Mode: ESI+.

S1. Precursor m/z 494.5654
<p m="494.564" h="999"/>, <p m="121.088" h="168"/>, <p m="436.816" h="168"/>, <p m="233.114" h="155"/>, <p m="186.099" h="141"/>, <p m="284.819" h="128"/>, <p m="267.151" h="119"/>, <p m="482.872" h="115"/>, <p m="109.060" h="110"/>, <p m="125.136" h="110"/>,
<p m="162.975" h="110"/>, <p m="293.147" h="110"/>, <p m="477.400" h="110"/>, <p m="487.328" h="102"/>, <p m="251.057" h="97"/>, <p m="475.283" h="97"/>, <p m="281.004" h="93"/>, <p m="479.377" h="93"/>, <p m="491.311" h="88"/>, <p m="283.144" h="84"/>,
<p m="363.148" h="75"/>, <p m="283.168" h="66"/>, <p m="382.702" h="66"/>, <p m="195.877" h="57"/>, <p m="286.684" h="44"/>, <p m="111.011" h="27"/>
Ion formula probably C34H72N+. This scan alone may not settle the call. Some main peaks are unassigned, so the spectrum may be mixed. RT 466 s.

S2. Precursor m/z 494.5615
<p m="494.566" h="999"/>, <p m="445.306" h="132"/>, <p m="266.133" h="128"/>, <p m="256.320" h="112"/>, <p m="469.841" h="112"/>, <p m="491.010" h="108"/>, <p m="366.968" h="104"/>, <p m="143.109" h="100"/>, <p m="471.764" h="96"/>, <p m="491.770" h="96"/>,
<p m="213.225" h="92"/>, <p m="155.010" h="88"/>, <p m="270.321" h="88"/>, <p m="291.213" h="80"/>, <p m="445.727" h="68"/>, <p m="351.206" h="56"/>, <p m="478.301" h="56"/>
Ion formula probably C34H72N+. This scan alone may not settle the call. RT 467 s.

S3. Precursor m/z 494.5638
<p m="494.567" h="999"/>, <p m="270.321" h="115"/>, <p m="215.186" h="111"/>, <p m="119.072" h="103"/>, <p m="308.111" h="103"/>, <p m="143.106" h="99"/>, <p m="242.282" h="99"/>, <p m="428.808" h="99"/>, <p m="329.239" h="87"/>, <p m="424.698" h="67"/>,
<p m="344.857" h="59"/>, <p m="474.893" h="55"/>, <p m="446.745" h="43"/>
Ion formula probably C34H72N+. This scan alone may not settle the call. RT 469 s.

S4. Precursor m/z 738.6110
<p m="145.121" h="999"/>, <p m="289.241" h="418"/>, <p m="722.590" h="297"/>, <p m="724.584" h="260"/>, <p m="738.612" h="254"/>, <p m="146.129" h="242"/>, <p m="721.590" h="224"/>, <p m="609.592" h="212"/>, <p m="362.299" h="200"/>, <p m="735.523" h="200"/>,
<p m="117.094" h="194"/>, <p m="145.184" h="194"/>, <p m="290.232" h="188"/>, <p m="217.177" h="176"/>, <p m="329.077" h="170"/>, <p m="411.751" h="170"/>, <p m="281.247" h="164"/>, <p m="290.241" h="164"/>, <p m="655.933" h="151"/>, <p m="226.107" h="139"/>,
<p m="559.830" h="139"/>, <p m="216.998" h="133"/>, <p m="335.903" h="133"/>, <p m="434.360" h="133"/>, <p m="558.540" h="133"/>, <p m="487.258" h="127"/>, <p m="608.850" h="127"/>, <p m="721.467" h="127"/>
Losses from the precursor: NH3 to 721.590. Low-mass fragments fit 146.129 C6H16N3O+. RT 495 s.

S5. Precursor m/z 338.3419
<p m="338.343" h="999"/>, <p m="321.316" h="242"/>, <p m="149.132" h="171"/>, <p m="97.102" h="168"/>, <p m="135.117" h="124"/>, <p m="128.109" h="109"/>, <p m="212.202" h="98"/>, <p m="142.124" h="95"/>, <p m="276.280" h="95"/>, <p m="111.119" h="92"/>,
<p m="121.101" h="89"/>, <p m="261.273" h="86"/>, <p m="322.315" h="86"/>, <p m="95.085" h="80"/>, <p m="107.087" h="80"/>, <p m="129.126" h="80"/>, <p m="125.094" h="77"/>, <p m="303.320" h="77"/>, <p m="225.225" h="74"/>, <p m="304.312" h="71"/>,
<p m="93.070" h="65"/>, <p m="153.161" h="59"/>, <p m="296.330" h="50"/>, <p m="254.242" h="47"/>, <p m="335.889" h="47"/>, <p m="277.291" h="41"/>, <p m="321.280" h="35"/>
Tentatively the lipid FA 22:1 amide (C22H43NO, [M+H]+). RT 505 s.
Assigned peaks: 93.070: C7H9+; 95.085: C7H11+; 97.102: C7H13+; 107.087: C8H11+; 111.119: C8H15+; 121.101: C9H13+; 128.109: C7H14NO+; 129.126: C8H17O+; 135.117: C10H15+; 142.124: C8H16NO+ (loss of C14H28); 149.132: C11H17+ (loss of C11H27NO); 212.202: C13H26NO+ (loss of C9H18); 277.291: C20H37+ (loss of C2H7NO); 296.330: C20H42N+ (loss of C2H2O); 321.316: C22H41O+ (loss of NH3); 338.343: precursor

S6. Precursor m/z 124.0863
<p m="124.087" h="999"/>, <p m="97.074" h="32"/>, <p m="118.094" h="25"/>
Composition C6H10N3+; not identified further. This scan alone may not settle the call. RT 536 s.

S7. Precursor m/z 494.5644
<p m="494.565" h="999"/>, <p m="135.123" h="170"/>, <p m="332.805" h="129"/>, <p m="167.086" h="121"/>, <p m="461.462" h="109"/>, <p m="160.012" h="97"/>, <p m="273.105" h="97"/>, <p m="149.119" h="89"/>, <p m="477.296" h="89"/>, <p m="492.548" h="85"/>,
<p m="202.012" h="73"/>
Ion formula probably C34H72N+. This scan alone may not settle the call. RT 537 s.

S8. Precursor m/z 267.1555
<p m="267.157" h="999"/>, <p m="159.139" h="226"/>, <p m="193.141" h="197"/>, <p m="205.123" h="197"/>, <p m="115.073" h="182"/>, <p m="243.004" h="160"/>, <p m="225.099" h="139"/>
Ion formula probably C15H23O4+. This scan alone may not settle the call. RT 560 s.

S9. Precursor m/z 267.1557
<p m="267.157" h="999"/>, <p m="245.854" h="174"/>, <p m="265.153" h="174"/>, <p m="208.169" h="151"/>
Ion formula probably C15H23O4+. This scan alone may not settle the call. RT 564 s.

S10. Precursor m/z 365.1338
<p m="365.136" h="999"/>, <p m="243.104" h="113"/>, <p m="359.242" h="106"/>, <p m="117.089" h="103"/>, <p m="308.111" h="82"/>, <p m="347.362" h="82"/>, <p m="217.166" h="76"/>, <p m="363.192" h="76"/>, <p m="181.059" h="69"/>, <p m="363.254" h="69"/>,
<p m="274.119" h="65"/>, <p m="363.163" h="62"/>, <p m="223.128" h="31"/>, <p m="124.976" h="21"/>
Ion formula probably C20H22NaO5+. Another ion of the same compound would help confirm this. RT 566 s.

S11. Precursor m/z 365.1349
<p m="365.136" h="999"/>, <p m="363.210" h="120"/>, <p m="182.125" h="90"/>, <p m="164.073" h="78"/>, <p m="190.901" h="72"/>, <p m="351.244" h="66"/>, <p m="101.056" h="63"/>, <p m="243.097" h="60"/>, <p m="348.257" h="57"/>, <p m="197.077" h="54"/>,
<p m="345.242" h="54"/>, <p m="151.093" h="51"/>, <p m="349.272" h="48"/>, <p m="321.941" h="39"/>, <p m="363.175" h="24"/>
Ion formula probably C20H22NaO5+. Another ion of the same compound would help confirm this. RT 568 s.

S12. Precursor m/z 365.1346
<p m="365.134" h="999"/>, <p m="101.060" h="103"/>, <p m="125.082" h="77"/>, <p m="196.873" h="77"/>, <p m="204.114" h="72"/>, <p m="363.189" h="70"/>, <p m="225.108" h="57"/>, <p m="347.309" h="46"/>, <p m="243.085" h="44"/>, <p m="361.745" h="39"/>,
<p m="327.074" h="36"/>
Ion formula probably C20H22NaO5+. Another ion of the same compound would help confirm this. RT 569 s.

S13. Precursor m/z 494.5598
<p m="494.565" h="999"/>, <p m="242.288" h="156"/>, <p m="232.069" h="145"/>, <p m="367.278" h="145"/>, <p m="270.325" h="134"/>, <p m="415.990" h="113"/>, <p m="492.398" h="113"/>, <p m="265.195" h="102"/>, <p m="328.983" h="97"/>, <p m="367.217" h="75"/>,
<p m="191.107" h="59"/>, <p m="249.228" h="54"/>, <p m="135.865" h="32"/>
Ion formula probably C34H72N+. This scan alone may not settle the call. RT 573 s.

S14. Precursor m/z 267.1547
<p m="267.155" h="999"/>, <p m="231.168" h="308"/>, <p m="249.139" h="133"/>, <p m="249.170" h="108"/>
Ion formula probably C13H24NaO4+. This scan alone may not settle the call. RT 573 s.

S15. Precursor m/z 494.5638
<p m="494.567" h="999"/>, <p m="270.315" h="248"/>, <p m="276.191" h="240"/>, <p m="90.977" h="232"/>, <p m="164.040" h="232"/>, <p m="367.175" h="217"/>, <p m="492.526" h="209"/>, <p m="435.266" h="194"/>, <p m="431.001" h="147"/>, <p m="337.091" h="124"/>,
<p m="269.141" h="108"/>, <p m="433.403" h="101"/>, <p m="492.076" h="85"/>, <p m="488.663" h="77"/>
Ion formula probably C34H72N+. This scan alone may not settle the call. Some main peaks are unassigned, so the spectrum may be mixed. RT 576 s.

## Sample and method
Species: Homo sapiens
MS platform: maXis
Sample metadata: method: reverse phase C18, positive ESI, Maxis Impact II; clinical group: healthy; time: Week 12; material: skin swab, upper back
Data set: Lululemon clothes study
Keywords: clothes, beauty
Accession: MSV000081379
